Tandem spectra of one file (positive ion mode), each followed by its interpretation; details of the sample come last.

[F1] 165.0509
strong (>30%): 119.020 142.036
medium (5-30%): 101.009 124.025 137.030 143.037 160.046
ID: Likely magnesium adduct ion: MgC6H9N2O2+. Retention 723 s.

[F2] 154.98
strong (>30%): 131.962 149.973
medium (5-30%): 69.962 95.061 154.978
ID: Likely inorganic or metal-containing ion. Retention 724 s.

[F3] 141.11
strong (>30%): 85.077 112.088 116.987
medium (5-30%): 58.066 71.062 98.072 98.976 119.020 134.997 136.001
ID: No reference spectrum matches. Formula: undetermined. Retention 726 s.

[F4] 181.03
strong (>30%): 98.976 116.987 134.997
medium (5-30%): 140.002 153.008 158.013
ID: Likely calcium adduct ion: CaC9H10Na+. Retention 726 s.

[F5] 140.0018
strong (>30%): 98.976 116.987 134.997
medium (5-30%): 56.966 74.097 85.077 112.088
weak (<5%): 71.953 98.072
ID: Likely inorganic or metal-containing ion. Retention 730 s.

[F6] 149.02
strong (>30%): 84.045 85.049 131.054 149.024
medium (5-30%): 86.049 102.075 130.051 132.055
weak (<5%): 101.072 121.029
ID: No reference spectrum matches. Formula: undetermined. Retention 730 s.

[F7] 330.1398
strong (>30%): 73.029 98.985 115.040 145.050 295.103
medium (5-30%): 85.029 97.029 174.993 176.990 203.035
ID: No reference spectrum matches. Formula: undetermined. Low-mass fragments fit 115.040 C5H7O3+, 97.029 C5H5O2+, 85.029 C4H5O2+, 73.029 C3H5O2+. Retention 731 s.

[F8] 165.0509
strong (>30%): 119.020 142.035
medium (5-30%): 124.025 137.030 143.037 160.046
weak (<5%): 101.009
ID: Likely magnesium adduct ion: MgC6H9N2O2+. Retention 734 s.

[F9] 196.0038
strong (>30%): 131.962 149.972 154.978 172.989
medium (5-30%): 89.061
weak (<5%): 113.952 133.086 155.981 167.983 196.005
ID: Likely inorganic or metal-containing ion. Retention 734 s.

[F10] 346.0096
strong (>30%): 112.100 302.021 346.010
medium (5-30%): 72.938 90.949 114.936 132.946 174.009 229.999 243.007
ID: Likely iron adduct ion: FeC10H14N2O8+. Retention 734 s.

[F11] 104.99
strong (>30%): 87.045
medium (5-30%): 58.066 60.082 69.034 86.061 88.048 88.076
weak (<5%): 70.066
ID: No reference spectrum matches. Formula: undetermined. Retention 735 s.

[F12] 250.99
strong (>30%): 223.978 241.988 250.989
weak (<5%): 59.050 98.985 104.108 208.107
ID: Likely inorganic or metal-containing ion. Retention 736 s.

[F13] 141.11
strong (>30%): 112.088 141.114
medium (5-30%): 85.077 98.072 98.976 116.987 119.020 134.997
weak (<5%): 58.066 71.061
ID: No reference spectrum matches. Formula: undetermined. Retention 737 s.

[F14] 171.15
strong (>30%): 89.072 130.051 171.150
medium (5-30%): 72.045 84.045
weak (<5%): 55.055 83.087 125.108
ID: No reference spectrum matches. Formula: undetermined. Low-mass fragments fit 125.108 C7H13N2+, 89.072 C3H9N2O+, 84.045 C4H6NO+, 83.087 C6H11+, 72.045 C3H6NO+. Retention 738 s.

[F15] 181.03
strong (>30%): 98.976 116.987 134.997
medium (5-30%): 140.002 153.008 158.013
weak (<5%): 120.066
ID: Likely calcium adduct ion: CaC9H10Na+. Retention 747 s.

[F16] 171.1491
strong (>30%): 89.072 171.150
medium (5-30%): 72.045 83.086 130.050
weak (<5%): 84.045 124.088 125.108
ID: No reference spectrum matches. Formula: undetermined. Low-mass fragments fit 125.108 C7H13N2+, 89.072 C3H9N2O+, 84.045 C4H6NO+, 83.086 C6H11+, 72.045 C3H6NO+. Retention 749 s.

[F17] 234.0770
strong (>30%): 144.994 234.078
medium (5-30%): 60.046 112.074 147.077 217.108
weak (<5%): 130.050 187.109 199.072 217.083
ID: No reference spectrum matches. Formula: undetermined. Retention 750 s.

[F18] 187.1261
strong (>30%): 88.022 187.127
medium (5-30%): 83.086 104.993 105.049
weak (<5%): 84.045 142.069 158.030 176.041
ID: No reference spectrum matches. Formula: undetermined. Low-mass fragments fit 83.086 C6H11+. Retention 754 s.

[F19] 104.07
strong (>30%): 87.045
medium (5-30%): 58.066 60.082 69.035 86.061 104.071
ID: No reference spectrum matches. Formula: undetermined. Low-mass fragments fit 87.045 C4H7O2+, 86.061 C4H8NO+. Retention 754 s.

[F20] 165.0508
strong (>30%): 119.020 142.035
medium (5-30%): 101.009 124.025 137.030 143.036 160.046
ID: Likely magnesium adduct ion: MgC6H9N2O2+. Retention 755 s.

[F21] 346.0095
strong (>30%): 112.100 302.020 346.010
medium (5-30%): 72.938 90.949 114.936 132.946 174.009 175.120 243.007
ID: Likely iron adduct ion: FeC10H14N2O8+. Retention 755 s.

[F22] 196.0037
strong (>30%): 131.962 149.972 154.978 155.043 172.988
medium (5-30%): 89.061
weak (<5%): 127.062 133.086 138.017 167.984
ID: Likely inorganic or metal-containing ion. Retention 756 s.

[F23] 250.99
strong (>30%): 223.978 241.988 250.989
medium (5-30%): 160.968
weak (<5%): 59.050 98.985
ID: Likely inorganic or metal-containing ion. Retention 756 s.

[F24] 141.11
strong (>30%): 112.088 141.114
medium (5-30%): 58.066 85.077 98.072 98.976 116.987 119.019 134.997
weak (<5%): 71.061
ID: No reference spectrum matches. Formula: undetermined. Retention 758 s.

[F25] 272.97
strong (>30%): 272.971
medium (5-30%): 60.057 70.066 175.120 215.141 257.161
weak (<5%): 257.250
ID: Likely inorganic or metal-containing ion. This scan alone may not settle the call. Retention 765 s.

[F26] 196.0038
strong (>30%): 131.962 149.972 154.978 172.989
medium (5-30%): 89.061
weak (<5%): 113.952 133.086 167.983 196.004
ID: Likely inorganic or metal-containing ion. Retention 766 s.

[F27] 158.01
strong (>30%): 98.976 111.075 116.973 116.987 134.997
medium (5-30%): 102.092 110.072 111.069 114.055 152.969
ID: Likely calcium adduct ion: CaC2H9NO3Na+. Retention 767 s.

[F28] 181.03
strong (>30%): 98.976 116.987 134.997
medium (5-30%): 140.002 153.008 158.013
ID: Likely calcium adduct ion: CaC9H10Na+. Retention 768 s.

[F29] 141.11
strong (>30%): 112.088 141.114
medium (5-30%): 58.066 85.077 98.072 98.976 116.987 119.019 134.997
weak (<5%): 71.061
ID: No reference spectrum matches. Formula: undetermined. Retention 769 s.

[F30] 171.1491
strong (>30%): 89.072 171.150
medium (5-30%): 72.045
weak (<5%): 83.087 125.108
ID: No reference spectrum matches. Formula: undetermined. Low-mass fragments fit 125.108 C7H13N2+, 89.072 C3H9N2O+, 83.087 C6H11+, 72.045 C3H6NO+. Retention 769 s.

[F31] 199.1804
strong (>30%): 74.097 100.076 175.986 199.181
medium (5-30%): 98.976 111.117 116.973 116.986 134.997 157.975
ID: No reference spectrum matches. Formula: undetermined. Low-mass fragments fit 111.117 C8H15+, 100.076 C5H10NO+, 74.097 C4H12N+. Retention 770 s.

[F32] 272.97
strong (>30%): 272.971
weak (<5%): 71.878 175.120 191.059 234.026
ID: Likely inorganic or metal-containing ion. This scan alone may not settle the call. Retention 776 s.

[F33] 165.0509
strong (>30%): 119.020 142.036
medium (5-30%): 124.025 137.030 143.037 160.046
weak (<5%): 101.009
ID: Likely magnesium adduct ion: MgC6H9N2O2+. Retention 776 s.

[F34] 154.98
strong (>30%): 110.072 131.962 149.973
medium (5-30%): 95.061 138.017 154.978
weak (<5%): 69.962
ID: Likely inorganic or metal-containing ion. This scan alone may not settle the call. Retention 776 s.

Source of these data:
Organism: Avena barbata
Instrument: Q Exactive
Preparation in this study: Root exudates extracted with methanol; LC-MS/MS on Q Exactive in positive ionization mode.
This injection: setting: hydroponic culture; method: positive mode, MS/MS, Q Exactive; material: root exudate; time: 9 weeks; extract: methanol
Study: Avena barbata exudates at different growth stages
